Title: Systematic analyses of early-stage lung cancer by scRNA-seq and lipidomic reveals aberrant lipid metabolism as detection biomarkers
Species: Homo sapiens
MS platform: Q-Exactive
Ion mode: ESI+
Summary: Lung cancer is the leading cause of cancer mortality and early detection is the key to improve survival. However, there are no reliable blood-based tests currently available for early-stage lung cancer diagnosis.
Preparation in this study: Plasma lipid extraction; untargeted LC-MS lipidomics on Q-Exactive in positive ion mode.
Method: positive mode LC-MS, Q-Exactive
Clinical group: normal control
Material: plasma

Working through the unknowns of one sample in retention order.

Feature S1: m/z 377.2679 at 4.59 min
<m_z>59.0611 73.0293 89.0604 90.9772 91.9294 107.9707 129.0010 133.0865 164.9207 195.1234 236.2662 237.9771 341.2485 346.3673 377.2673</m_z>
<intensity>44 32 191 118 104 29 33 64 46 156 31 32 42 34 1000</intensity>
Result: Tentative composition C21H38NaO4+. Another ion of the same compound would help confirm this.

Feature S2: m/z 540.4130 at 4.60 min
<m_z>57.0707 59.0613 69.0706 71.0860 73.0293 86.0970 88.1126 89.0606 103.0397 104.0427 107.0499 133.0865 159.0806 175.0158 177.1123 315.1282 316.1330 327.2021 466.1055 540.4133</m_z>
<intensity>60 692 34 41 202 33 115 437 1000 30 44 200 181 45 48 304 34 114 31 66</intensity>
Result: Low-mass fragments fit 103.0397 C4H7O3+, 89.0606 C4H9O2+, 88.1126 C5H14N+, 73.0293 C3H5O2+, 59.0613 C2H7N2+, 57.0707 C4H9+. Often a marker: 89.0606 (polyethylene glycol unit); isomers are possible. No formula scored well. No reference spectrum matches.

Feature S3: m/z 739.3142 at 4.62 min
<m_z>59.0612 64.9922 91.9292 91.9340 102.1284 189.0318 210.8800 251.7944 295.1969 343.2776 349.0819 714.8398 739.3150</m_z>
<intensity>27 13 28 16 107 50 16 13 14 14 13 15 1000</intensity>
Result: Tentative composition C35H58KO10P2+. Another ion of the same compound would help confirm this.

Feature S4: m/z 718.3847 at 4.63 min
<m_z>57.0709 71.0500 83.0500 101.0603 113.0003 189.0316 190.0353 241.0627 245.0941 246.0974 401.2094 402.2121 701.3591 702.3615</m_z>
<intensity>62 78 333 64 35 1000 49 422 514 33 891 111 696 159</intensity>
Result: C35H62NO10P2+; most likely C35H58O10P2 as [M+NH4]+. No structure assigned.
Assigned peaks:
  57.0709 = C4H9+
  71.0500 = C4H7O+
  83.0500 = C5H7O+
  101.0603 = C5H9O2+
  189.0316 = C7H10O4P+
  241.0627 = C11H14O4P+
  245.0941 = C11H18O4P+
  401.2094 = C20H34O6P+
  701.3591 = C35H59O10P2+ loss of NH3
Candidates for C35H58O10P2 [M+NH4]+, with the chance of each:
  COP(=O)(OCC(CO)(CO)COP(=O)(OC)Oc1ccc(C(C)(C)C)cc1C(C)(C)C)Oc1ccc(C(C)(C)C)cc1C(C)(C)C (in silico), p=0.13
  other, p=0.87

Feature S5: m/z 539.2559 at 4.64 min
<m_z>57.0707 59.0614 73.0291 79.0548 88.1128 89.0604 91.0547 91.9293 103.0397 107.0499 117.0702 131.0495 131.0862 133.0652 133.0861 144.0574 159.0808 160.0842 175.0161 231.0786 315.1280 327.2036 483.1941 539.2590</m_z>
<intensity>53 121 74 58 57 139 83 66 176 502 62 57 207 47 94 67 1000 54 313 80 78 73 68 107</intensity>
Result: Tentative composition C24H46KNaO7P+. Another ion of the same compound would help confirm this.
Assigned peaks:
  57.0707 = C4H9+
  73.0291 = C3H5O2+
  79.0548 = C6H7+
  91.0547 = C7H7+
  103.0397 = C4H7O3+
  107.0499 = C7H7O+
  117.0702 = C9H9+
  131.0495 = C9H7O+
  131.0862 = C10H11+
  133.0652 = C9H9O+
  159.0808 = C11H11O+
  483.1941 = C20H38KNaO7P+ loss of C4H8
  539.2590 = C24H46KNaO7P+ precursor

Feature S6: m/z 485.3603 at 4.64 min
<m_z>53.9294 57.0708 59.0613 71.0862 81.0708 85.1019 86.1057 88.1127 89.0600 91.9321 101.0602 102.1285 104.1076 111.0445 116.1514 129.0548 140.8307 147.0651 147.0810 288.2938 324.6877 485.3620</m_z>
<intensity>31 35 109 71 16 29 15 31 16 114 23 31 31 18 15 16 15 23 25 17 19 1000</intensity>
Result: Low-mass fragments fit 104.1076 C5H14NO+, 102.1285 C6H16N+, 89.0600 C4H9O2+, 88.1127 C5H14N+, 85.1019 C6H13+, 81.0708 C6H9+, 71.0862 C5H11+, 59.0613 C2H7N2+, 57.0708 C4H9+. Often a marker: 104.1076 (choline); isomers are possible. No formula scored well. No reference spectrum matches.

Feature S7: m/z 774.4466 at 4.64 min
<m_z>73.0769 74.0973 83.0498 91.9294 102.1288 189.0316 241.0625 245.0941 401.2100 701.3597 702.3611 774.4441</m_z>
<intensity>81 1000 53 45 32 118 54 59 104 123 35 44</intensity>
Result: Low-mass fragments fit 74.0973 C4H12N+, 73.0769 C3H9N2+. No formula scored well. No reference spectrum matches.

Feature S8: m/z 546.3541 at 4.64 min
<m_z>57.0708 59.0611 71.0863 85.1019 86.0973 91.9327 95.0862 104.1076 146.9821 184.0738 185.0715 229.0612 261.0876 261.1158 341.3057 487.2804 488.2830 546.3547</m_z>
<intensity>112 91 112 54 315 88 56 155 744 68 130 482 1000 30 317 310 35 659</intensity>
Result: Probably LPC 18:0, C26H54NO7P, as [M+Na]+.
Assigned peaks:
  57.0708 = C4H9+
  71.0863 = C5H11+
  85.1019 = C6H13+
  86.0973 = C5H12N+
  95.0862 = C7H11+
  104.1076 = C5H14NO+
  146.9821 = C2H5NaO4P+
  229.0612 = C8H15NaO4P+
  261.0876 = C9H19NaO5P+
  341.3057 = C21H41O3+
  487.2804 = C23H45NaO7P+ loss of C3H9N
  546.3547 = C26H54NNaO7P+ precursor

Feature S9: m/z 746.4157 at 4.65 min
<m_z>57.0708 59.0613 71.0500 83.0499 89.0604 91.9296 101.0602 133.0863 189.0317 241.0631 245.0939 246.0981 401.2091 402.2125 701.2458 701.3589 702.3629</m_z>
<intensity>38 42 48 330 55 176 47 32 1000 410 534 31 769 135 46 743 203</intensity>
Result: Losses from the precursor: C2H7N to 701.3589. Low-mass fragments fit 89.0604 C4H9O2+. No formula scored well. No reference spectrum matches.

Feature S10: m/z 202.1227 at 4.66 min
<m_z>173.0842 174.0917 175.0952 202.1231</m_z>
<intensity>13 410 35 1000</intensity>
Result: Tentatively 6-ethoxy-2,4-dimethylquinoline, CCOc1ccc2nc(C)cc(C)c2c1 (C13H15NO, [M+H]+).
Assigned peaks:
  174.0917 = C11H12NO+ loss of C2H4
  202.1231 = C13H16NO+ precursor
Candidates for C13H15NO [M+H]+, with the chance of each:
  6-ethoxy-2,4-dimethylquinoline, CCOc1ccc2nc(C)cc(C)c2c1, p=0.67
  other, p=0.33

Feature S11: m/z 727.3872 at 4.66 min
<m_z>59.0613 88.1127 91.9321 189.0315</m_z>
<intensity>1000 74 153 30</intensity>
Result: Low-mass fragments fit 88.1127 C5H14N+, 59.0613 C2H7N2+. No formula scored well. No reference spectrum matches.

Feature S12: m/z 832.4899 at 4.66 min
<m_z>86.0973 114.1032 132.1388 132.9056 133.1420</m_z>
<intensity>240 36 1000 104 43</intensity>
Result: Low-mass fragments fit 132.1388 C7H18NO+, 86.0973 C5H12N+. Often a marker: 86.0973 (leucine or isoleucine immonium); isomers are possible. No formula scored well. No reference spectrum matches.

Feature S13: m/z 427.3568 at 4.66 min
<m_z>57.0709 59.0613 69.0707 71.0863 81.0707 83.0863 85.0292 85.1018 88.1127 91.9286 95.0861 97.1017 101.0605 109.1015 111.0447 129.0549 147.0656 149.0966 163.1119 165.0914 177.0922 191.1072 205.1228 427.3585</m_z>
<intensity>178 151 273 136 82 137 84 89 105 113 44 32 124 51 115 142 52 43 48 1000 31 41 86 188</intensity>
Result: Tentative composition C29H47O2+. Another ion of the same compound would help confirm this.
Assigned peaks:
  57.0709 = C4H9+
  69.0707 = C5H9+
  71.0863 = C5H11+
  81.0707 = C6H9+
  83.0863 = C6H11+
  85.0292 = C4H5O2+
  85.1018 = C6H13+
  95.0861 = C7H11+
  101.0605 = C5H9O2+
  109.1015 = C8H13+
  111.0447 = C6H7O2+
  149.0966 = C10H13O+
  163.1119 = C11H15O+
  165.0914 = C10H13O2+
  191.1072 = C12H15O2+
  205.1228 = C13H17O2+
  427.3585 = C29H47O2+ precursor

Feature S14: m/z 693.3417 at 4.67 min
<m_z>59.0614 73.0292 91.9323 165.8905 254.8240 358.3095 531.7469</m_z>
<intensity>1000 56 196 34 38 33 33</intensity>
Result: Low-mass fragments fit 73.0292 C3H5O2+, 59.0614 C2H7N2+. No formula scored well. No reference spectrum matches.

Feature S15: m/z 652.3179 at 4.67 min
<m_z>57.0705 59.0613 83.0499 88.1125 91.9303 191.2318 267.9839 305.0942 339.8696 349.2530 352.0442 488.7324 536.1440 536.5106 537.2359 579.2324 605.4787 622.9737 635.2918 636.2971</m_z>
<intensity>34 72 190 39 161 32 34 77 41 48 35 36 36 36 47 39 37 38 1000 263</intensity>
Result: Losses from the precursor: NH3 to 635.2918. Low-mass fragments fit 59.0613 C2H7N2+. Candidate ion formulas, none certain: C42H42N3O4+ 0.18; C36H44F2N3O6+ 0.11. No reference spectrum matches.

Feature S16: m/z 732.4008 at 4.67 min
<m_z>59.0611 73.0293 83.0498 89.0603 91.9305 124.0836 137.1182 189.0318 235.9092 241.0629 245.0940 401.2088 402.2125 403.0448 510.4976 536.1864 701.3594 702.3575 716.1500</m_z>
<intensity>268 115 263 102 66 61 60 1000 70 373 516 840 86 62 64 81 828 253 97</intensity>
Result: Losses from the precursor: CH5N to 701.3594. Low-mass fragments fit 89.0603 C4H9O2+, 73.0293 C3H5O2+, 59.0611 C2H7N2+. No formula scored well. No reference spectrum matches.
